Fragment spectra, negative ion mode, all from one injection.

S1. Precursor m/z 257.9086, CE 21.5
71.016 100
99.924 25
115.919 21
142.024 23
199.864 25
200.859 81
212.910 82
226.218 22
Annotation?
Likely inorganic or metal-containing ion. Estimated probability 0.80. Retention 501 s.

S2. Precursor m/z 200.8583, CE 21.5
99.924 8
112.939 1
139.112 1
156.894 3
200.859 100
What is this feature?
Likely inorganic or metal-containing ion. This scan alone may not settle the call. Estimated probability 0.78. Retention 499 s.

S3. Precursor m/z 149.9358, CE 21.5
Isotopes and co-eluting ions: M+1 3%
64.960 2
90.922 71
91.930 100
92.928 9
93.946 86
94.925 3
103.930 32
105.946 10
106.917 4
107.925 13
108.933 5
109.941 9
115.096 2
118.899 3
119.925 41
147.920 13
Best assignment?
Likely inorganic or metal-containing ion. Estimated probability 0.80. Retention 499 s.

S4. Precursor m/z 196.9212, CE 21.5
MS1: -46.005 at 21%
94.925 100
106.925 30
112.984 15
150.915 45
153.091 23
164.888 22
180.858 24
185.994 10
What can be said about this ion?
Likely inorganic or metal-containing ion. Estimated probability 0.80. Retention 498 s.

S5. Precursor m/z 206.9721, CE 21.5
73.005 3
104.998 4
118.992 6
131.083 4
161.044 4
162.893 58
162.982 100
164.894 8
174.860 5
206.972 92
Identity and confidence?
Likely inorganic or metal-containing ion. Estimated probability 0.80. The spectrum may be mixed. Retention 501 s.

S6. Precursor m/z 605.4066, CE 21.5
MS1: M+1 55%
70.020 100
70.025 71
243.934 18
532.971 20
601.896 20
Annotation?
Tentative composition C35H57O8-. This scan alone may not settle the call. Some main peaks are unassigned, so the spectrum may be mixed. Retention 497 s.

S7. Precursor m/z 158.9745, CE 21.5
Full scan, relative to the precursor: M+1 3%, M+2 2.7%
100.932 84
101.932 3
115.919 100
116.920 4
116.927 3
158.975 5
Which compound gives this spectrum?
Likely inorganic or metal-containing ion. Estimated probability 0.80. Retention 500 s.

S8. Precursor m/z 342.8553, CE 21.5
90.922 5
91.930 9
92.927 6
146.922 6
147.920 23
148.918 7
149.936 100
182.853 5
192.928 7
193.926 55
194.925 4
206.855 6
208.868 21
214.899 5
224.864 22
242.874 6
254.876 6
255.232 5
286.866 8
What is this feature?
Likely inorganic or metal-containing ion. Estimated probability 0.80. Retention 499 s.

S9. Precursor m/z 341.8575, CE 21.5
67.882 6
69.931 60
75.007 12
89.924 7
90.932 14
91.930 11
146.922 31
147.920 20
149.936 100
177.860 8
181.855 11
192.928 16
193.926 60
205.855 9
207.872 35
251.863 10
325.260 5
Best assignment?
Likely inorganic or metal-containing ion. Estimated probability 0.80. Retention 499 s.

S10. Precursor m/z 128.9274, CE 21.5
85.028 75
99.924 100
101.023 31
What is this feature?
Likely inorganic or metal-containing ion. This scan alone may not settle the call. Estimated probability 0.78. The spectrum may be mixed. Retention 500 s.

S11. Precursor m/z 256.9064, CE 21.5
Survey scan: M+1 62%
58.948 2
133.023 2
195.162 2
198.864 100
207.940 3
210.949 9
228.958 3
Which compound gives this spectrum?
Likely inorganic or metal-containing ion. This scan alone may not settle the call. Estimated probability 0.78. Retention 498 s.

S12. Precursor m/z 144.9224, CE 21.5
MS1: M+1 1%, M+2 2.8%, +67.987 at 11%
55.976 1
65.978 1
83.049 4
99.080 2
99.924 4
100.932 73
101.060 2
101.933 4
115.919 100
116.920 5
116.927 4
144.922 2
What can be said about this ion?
Likely inorganic or metal-containing ion. Estimated probability 0.80. Retention 500 s.

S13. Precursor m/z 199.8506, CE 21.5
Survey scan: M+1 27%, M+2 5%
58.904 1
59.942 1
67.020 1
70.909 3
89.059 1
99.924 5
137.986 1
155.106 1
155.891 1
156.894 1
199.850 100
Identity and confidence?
Likely inorganic or metal-containing ion. Estimated probability 0.80. Retention 499 s.

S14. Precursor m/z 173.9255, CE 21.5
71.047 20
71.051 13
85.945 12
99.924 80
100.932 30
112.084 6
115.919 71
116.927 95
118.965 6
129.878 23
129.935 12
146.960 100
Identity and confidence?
Likely inorganic or metal-containing ion. Estimated probability 0.80. Retention 497 s.

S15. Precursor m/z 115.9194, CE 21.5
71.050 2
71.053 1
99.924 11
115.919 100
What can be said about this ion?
Likely inorganic or metal-containing ion. This scan alone may not settle the call. Estimated probability 0.78. Retention 500 s.

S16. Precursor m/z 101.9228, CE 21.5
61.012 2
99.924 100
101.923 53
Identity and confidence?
Likely inorganic or metal-containing ion. This scan alone may not settle the call. Estimated probability 0.78. The spectrum may be mixed. Retention 498 s.

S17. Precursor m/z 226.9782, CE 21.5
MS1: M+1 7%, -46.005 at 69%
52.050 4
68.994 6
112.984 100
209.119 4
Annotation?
Likely inorganic or metal-containing ion. This scan alone may not settle the call. Estimated probability 0.78. Retention 501 s.

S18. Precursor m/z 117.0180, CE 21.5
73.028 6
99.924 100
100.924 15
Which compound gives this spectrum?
Likely inorganic or metal-containing ion. Estimated probability 0.80. The spectrum may be mixed. Retention 501 s.

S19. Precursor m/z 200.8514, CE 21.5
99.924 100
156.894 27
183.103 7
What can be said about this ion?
Likely inorganic or metal-containing ion. Estimated probability 0.80. The spectrum may be mixed. Retention 498 s.

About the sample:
Sample origin: Solanum lycopersicum
MS platform: Thermo Q Exactive Plus Orbitrap
Strain: Moneymaker
Treatment: hypoxia (48 h waterlogging)
Material: roots
Extract: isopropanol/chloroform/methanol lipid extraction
Method: C30 reversed phase, negative mode
Sample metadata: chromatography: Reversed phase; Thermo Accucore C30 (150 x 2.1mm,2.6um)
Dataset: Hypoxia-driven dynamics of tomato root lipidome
